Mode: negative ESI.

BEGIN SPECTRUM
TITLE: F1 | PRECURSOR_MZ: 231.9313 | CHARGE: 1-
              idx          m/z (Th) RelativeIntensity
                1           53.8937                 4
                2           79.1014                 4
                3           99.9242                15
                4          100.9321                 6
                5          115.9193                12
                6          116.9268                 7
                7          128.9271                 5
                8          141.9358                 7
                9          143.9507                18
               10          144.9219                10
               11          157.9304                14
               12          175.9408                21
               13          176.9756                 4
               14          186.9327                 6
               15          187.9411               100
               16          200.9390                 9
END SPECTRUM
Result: Likely inorganic or metal-containing ion. Confidence 0.80. RT 37.8 min. CE 21.5.

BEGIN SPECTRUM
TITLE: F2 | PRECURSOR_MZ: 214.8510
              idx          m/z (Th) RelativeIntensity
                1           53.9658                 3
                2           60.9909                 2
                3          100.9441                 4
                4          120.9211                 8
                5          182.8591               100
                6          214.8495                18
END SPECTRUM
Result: Likely inorganic or metal-containing ion. A better scan would help confirm this. Confidence 0.78. The spectrum may be mixed. RT 37.8 min. CE 21.5.

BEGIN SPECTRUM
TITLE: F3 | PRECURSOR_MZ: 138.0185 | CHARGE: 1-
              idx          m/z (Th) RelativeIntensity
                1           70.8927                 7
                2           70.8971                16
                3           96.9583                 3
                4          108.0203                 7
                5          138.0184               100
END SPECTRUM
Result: Likely inorganic or metal-containing ion. A better scan would help confirm this. Confidence 0.78. RT 37.8 min. CE 21.5.

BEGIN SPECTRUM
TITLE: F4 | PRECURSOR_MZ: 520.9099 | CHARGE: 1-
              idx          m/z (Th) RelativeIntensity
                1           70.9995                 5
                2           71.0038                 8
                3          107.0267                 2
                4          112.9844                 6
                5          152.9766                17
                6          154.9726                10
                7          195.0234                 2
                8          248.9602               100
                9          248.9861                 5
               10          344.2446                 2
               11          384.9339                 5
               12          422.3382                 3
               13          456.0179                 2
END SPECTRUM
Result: Likely inorganic or metal-containing ion. Confidence 0.80. RT 37.8 min. CE 21.5.

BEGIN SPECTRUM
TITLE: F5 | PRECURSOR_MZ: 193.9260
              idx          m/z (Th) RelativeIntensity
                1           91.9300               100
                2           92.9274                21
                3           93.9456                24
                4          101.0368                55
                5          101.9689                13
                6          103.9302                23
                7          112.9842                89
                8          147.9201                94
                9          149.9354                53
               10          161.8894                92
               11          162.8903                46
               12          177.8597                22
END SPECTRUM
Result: Likely inorganic or metal-containing ion. Confidence 0.80. The spectrum may be mixed. RT 37.8 min. CE 21.5.

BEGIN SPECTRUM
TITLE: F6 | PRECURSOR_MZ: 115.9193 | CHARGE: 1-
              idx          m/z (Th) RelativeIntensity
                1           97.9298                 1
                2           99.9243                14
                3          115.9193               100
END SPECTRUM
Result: Likely inorganic or metal-containing ion. A better scan would help confirm this. Confidence 0.78. RT 37.8 min. CE 21.5.

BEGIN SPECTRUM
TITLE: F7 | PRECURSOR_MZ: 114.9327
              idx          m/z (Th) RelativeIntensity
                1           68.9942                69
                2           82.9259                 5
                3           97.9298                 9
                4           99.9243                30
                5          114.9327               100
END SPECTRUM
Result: Likely inorganic or metal-containing ion. A better scan would help confirm this. Confidence 0.78. The spectrum may be mixed. RT 37.8 min. CE 21.5.

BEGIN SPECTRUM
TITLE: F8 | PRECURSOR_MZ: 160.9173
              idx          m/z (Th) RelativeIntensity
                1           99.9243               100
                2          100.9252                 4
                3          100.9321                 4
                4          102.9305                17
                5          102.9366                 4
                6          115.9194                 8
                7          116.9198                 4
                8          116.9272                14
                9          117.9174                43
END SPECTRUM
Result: Likely inorganic or metal-containing ion. Confidence 0.80. The spectrum may be mixed. RT 37.8 min. CE 21.5.

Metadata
Source: Solanum lycopersicum
Instrument: Thermo Q Exactive Plus Orbitrap
Preparation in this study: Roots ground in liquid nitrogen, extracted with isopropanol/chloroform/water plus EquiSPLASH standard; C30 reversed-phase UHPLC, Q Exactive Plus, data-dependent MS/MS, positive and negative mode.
Material: roots
Treatment: hypoxia (48 h waterlogging)
Method: C30 reversed phase, negative mode
Extract: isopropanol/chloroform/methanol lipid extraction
Strain: Moneymaker
Project: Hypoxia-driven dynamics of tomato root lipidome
